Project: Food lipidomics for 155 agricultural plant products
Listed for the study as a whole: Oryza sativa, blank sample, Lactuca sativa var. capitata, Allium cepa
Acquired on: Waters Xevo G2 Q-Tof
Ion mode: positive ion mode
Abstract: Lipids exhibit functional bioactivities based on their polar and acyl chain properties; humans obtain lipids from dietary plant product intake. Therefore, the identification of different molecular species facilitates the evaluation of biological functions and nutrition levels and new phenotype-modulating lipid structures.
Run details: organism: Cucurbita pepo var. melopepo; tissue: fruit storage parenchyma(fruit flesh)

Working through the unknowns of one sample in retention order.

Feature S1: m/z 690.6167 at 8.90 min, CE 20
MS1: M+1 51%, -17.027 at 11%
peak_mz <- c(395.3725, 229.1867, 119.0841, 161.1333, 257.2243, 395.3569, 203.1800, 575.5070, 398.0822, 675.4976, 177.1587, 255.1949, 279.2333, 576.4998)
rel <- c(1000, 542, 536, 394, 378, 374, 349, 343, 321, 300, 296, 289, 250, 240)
assignment <- c(NA, NA, "C9H11+", "C12H17+", "C19H29+", NA, "C15H23+", NA, NA, NA, NA, NA, "C18H31O2+", NA)
Annotation: Ion formula probably C47H80NO2+. (p = 0.80)

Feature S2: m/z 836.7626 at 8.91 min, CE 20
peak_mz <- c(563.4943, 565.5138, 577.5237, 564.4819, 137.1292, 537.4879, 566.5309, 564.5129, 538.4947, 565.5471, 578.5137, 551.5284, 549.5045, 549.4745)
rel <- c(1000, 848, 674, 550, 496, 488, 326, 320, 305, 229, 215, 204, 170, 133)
assignment <- c(NA, "C36H69O4+", "C37H69O4+", NA, NA, "C34H65O4+", NA, NA, NA, NA, "C36H68NO4+", NA, NA, NA)
Annotation: Ion formula probably C52H102NO6+. Likely class: Glycerolipids. (p = 0.82)

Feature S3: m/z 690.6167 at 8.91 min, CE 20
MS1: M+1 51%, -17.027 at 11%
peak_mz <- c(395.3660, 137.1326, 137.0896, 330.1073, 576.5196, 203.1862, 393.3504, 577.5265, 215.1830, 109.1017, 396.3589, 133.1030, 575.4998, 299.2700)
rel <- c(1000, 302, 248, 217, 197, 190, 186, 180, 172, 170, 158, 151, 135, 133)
assignment <- c("C29H47+", "C10H17+", NA, NA, "C40H66NO+", NA, "C29H45+", NA, NA, "C8H13+", "C28H46N+", NA, NA, NA)
Annotation: Ion C47H80NO2+, likely [M+NH4]+ of C47H76O2; structure open. A better scan would help confirm this. (p = 0.90).
Structure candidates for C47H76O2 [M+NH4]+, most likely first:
  CC=C(CCC(C)C1CCC2C3CC=C4CC(OC(=O)CCCCCCCC=CCC=CCC=CCC)CCC4(C)C3CCC12C)C(C)C (in silico): 15%
  something else: 85%

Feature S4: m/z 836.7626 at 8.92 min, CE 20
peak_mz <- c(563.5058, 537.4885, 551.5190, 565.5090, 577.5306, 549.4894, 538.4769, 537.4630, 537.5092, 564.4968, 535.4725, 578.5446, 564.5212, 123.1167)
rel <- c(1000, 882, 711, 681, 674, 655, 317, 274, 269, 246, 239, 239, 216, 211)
assignment <- c("C36H67O4+", "C34H65O4+", NA, NA, NA, "C35H65O4+", NA, NA, NA, "C35H66NO4+", "C34H63O4+", NA, NA, "C9H15+")
Annotation: Ion formula probably C52H102NO6+. Likely class: Glycerolipids. (p = 0.88)

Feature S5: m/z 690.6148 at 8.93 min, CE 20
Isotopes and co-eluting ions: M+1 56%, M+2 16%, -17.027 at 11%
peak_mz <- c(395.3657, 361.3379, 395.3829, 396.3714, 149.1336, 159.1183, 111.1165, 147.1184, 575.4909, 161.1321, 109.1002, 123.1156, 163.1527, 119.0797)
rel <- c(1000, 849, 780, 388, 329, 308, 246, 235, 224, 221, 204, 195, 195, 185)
assignment <- c("C29H47+", NA, NA, NA, "C11H17+", "C12H15+", "C8H15+", "C11H15+", NA, "C12H17+", "C8H13+", "C9H15+", NA, NA)
Annotation: Ion C47H80NO2+, likely [M+NH4]+ of C47H76O2; structure open. Likely class: Steroids and steroid derivatives. (p = 0.82).
Structure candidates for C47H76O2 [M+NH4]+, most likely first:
  CCC=CCC=CCC=CCCCCCCCCC(=O)OC1CCC2(C)C(=CCC3C2CCC2(C)C(C(C)C=CC(C)C(C)C)CCC32)C1: 30%
  SE 29:2/18:3, CCC=CCC=CCC=CCCCCCCCC(=O)OC1CCC2(C)C(=CCC3C2CCC2(C)C(C(C)C=CC(CC)C(C)C)CCC32)C1: 10%
  CCC=CC=CC=CCCCCCCCCCC(=O)OC1CCC2(C)C(=CCC3C2CCC2(C)C(C(C)C=CC(CC)C(C)C)CCC32)C1: 8%
  something else: 52%

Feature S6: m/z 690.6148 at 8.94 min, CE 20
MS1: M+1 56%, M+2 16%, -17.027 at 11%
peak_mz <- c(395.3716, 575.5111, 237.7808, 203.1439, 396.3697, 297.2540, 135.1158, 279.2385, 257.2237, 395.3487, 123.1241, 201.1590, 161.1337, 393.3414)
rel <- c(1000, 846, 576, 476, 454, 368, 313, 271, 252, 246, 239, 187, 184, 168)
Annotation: Ion formula probably C47H80NO2+. A better scan would help confirm this. Much of the strong signal is not assigned to this ion.

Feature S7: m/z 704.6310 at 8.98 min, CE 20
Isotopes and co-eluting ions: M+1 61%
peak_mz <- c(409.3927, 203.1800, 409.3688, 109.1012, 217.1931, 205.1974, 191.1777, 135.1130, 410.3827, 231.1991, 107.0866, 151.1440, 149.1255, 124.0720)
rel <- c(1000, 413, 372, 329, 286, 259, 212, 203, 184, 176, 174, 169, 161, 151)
assignment <- c(NA, "C15H23+", NA, "C8H13+", "C16H25+", NA, "C14H23+", NA, NA, NA, "C8H11+", NA, NA, NA)
Annotation: Ion formula probably C48H82NO2+. A better scan would help confirm this. (p = 0.82)

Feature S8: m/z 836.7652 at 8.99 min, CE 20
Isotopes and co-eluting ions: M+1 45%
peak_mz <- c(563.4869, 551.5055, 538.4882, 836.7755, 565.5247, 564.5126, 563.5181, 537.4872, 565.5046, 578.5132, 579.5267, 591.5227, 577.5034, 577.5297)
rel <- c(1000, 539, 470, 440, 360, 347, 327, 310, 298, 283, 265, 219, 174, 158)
assignment <- c(NA, "C35H67O4+", "C33H64NO4+", "C52H102NO6+ (precursor)", "C36H69O4+", NA, NA, "C34H65O4+", NA, "C36H68NO4+", NA, NA, NA, NA)
Annotation: Ion formula probably C52H102NO6+. (p = 0.84)

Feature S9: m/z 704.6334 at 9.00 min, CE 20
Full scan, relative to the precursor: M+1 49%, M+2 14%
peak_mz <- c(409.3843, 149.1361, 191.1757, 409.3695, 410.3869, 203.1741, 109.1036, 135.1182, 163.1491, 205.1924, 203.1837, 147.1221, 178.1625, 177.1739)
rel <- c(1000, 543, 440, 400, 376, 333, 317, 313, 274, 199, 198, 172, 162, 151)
assignment <- c("C30H49+", NA, NA, NA, NA, NA, NA, "C10H15+", "C12H19+", NA, NA, NA, NA, NA)
Annotation: Ion formula probably C48H82NO2+. A better scan would help confirm this. (p = 0.82)

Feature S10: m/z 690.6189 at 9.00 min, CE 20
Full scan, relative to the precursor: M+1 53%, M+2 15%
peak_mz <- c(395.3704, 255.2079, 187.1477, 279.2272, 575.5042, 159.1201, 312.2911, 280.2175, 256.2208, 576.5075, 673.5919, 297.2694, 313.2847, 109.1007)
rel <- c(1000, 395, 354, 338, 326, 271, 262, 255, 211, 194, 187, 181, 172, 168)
assignment <- c("C29H47+", NA, "C14H19+", NA, NA, NA, "C19H38NO2+", NA, NA, NA, "C47H77O2+ (loss of NH3)", NA, NA, "C8H13+")
Annotation: Ion formula probably C47H80NO2+. (p = 0.76)

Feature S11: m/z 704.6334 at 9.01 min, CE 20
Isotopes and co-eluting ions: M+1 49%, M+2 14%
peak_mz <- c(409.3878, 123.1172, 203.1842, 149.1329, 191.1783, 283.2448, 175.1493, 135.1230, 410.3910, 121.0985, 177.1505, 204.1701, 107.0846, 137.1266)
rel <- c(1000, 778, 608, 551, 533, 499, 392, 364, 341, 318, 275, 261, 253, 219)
assignment <- c(NA, "C9H15+", NA, "C11H17+", "C14H23+", "C21H31+", "C13H19+", NA, NA, NA, NA, NA, "C8H11+", NA)
Annotation: Ion formula probably C48H82NO2+. (p = 0.57)

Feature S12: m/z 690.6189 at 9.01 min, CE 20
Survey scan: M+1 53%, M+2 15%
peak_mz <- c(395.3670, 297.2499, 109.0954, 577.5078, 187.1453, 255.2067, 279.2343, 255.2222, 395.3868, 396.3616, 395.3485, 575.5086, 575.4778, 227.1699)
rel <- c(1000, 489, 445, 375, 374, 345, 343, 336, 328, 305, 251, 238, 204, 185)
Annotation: Ion formula probably C47H80NO2+. A better scan would help confirm this. Much of the strong signal is not assigned to this ion.

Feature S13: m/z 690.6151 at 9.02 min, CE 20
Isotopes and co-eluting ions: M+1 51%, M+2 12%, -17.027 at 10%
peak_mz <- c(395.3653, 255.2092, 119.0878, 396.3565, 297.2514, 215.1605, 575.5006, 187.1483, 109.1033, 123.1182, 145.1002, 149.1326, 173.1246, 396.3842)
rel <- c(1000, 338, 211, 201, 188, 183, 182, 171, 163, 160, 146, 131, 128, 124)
assignment <- c("C29H47+", "C19H27+", NA, NA, NA, NA, NA, "C14H19+", NA, "C9H15+", "C11H13+", "C11H17+", NA, "C25H50NO2+")
Annotation: Tentatively the lipid CE 20:4 (C47H76O2, [M+NH4]+). (p = 0.58)

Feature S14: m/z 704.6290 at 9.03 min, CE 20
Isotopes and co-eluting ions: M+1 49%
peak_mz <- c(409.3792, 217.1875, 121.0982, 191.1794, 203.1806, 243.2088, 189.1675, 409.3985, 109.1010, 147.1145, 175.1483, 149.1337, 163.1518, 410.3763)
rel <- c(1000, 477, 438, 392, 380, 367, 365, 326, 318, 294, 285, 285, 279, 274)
assignment <- c("C30H49+", NA, NA, "C14H23+", "C15H23+", "C18H27+", NA, NA, "C8H13+", NA, "C13H19+", "C11H17+", NA, "C29H48N+")
Annotation: Ion formula probably C48H82NO2+. A better scan would help confirm this. (p = 0.82)

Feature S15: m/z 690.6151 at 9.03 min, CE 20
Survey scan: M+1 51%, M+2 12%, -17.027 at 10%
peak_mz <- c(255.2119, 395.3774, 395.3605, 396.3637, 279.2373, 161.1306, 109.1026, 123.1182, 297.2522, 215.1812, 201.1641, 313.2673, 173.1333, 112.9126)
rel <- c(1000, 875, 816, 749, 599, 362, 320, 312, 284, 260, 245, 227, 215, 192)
assignment <- c("C19H27+", NA, NA, "C28H46N+", NA, NA, "C8H13+", "C9H15+", NA, "C16H23+", "C15H21+", NA, "C13H17+", NA)
Annotation: Ion formula probably C47H80NO2+. (p = 0.57)

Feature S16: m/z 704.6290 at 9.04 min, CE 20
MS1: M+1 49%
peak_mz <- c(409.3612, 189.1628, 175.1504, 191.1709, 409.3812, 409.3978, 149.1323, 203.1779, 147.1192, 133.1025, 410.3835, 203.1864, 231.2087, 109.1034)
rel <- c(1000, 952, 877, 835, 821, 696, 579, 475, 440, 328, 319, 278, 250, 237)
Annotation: Ion formula probably C48H82NO2+. Much of the strong signal is not assigned to this ion.

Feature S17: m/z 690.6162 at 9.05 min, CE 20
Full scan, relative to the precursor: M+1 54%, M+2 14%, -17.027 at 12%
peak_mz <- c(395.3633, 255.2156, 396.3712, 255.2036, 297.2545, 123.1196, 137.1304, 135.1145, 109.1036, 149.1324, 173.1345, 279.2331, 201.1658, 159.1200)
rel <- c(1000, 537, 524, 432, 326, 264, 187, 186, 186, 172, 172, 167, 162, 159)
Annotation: Ion C47H80NO2+, likely [M+NH4]+ of C47H76O2; structure open. Much of the strong signal is not assigned to this ion.

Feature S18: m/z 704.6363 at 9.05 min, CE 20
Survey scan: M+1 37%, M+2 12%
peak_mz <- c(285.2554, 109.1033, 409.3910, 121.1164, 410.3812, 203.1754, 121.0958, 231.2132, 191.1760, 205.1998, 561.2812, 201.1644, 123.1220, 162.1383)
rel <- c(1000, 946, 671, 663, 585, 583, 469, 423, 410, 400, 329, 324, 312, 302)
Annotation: Ion formula probably C48H82NO2+. A better scan would help confirm this. Much of the strong signal is not assigned to this ion.

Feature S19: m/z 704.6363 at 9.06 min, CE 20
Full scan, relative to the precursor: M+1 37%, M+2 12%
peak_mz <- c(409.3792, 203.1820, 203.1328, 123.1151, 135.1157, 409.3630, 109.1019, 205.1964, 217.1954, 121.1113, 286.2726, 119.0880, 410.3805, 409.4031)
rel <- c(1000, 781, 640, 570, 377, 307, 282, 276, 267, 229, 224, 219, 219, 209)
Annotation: Ion formula probably C48H82NO2+. A better scan would help confirm this. Much of the strong signal is not assigned to this ion.

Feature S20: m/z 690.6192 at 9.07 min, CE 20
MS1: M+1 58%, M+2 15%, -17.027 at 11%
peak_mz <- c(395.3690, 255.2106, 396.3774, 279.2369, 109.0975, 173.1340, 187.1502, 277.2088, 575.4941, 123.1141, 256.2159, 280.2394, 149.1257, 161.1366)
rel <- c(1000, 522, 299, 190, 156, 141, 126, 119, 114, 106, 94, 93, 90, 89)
assignment <- c("C29H47+", "C19H27+", NA, NA, NA, "C13H17+", NA, NA, NA, NA, NA, NA, NA, NA)
Annotation: Tentatively the lipid CE 20:4 (C47H76O2, [M+NH4]+). A better scan would help confirm this. (p = 0.54)

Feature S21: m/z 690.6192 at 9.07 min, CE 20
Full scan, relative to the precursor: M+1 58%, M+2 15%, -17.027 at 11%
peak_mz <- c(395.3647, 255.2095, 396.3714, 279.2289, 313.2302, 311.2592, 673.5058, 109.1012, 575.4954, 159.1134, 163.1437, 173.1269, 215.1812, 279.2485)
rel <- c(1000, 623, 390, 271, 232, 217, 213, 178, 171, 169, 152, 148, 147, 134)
assignment <- c("C29H47+", "C19H27+", NA, NA, NA, NA, NA, "C8H13+", NA, NA, NA, NA, "C16H23+", NA)
Annotation: Ion formula probably C47H80NO2+. Likely class: Steroids and steroid derivatives. (p = 0.67)

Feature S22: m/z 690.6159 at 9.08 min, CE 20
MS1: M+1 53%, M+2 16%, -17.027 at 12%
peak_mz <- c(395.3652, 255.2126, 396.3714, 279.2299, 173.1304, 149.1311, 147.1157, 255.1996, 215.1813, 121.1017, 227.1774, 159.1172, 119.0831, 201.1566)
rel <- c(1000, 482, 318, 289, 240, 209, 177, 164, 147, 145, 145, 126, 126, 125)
assignment <- c("C29H47+", "C19H27+", NA, "C18H31O2+", NA, "C11H17+", "C11H15+", NA, "C16H23+", "C9H13+", "C17H23+", "C12H15+", NA, NA)
Annotation: Likely SE 29:2/18:3, CCC=CCC=CCC=CCCCCCCCC(=O)OC1CCC2(C)C(=CCC3C2CCC2(C)C(C(C)C=CC(CC)C(C)C)CCC32)C1 or a close isomer (C47H76O2, [M+NH4]+). Likely class: Steroids and steroid derivatives. (p = 0.82).
Structure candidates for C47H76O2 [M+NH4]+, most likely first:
  SE 29:2/18:3, CCC=CCC=CCC=CCCCCCCCC(=O)OC1CCC2(C)C(=CCC3C2CCC2(C)C(C(C)C=CC(CC)C(C)C)CCC32)C1: 36%
  CCC=CCC=CCC=CCCCCCCCCC(=O)OC1CCC2(C)C(=CCC3C2CCC2(C)C(C(C)C=CC(C)C(C)C)CCC32)C1: 19%
  something else: 45%

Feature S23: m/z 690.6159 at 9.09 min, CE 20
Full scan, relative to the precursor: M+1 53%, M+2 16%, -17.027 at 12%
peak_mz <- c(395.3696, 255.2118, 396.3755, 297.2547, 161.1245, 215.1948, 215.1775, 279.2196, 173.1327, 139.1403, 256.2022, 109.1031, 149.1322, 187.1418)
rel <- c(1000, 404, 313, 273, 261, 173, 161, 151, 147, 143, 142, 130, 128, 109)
assignment <- c("C29H47+", "C19H27+", NA, "C22H33+", NA, NA, "C16H23+", NA, "C13H17+", NA, NA, NA, "C11H17+", NA)
Annotation: Ion formula probably C47H80NO2+. Likely class: Steroids and steroid derivatives. (p = 0.83)

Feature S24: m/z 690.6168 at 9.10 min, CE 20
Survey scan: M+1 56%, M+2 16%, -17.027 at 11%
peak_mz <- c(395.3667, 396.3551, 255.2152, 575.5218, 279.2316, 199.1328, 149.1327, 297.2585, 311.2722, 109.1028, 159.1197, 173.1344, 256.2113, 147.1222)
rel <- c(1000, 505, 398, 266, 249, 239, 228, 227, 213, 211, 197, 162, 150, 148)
assignment <- c("C29H47+", NA, NA, "C41H67O+", "C18H31O2+", NA, "C11H17+", "C22H33+", "C23H35+", "C8H13+", NA, NA, NA, NA)
Annotation: Tentatively the lipid CE 20:4 (C47H76O2, [M+NH4]+). (p = 0.58)

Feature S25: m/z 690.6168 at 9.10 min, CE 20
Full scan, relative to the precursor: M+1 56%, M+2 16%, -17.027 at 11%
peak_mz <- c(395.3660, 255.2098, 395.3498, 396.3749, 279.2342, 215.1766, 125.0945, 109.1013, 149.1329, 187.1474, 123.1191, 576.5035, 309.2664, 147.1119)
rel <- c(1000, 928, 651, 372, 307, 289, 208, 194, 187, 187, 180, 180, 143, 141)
assignment <- c("C29H47+", "C19H27+", NA, NA, "C18H31O2+", NA, "C8H13O+", "C8H13+", "C11H17+", "C14H19+", NA, NA, NA, NA)
Annotation: Ion formula probably C47H80NO2+. (p = 0.59)

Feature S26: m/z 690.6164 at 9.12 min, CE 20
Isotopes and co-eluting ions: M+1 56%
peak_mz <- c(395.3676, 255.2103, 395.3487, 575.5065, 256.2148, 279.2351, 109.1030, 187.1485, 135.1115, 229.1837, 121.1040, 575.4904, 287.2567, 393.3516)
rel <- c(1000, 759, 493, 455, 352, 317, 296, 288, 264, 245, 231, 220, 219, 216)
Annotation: Ion formula probably C47H80NO2+. Much of the strong signal is not assigned to this ion.

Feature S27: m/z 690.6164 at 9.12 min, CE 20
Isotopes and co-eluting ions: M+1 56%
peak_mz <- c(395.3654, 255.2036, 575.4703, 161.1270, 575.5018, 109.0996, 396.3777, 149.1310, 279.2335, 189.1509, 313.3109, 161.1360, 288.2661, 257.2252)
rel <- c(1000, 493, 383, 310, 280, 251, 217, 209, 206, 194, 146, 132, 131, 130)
assignment <- c("C29H47+", NA, NA, NA, NA, "C8H13+", NA, "C11H17+", "C18H31O2+", NA, "C20H41O2+", NA, "C20H34N+", "C19H29+")
Annotation: Ion formula probably C47H80NO2+. Likely class: Steroids and steroid derivatives. (p = 0.88)

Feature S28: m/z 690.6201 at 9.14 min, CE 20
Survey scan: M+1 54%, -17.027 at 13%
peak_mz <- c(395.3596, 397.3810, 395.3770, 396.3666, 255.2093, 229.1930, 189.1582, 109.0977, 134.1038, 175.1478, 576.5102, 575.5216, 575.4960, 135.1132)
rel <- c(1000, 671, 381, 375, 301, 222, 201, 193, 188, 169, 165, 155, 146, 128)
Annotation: Ion formula probably C47H80NO2+. Much of the strong signal is not assigned to this ion.

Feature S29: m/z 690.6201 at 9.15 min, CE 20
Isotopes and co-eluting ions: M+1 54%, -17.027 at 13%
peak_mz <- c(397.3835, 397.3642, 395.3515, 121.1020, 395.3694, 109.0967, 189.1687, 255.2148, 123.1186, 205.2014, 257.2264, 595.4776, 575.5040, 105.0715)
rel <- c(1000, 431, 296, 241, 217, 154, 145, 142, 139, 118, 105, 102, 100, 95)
assignment <- c("C29H49+", NA, NA, "C9H13+", "C29H47+", NA, NA, NA, NA, NA, "C19H29+", NA, NA, NA)
Annotation: Ion formula probably C47H80NO2+. A better scan would help confirm this. (p = 0.87)
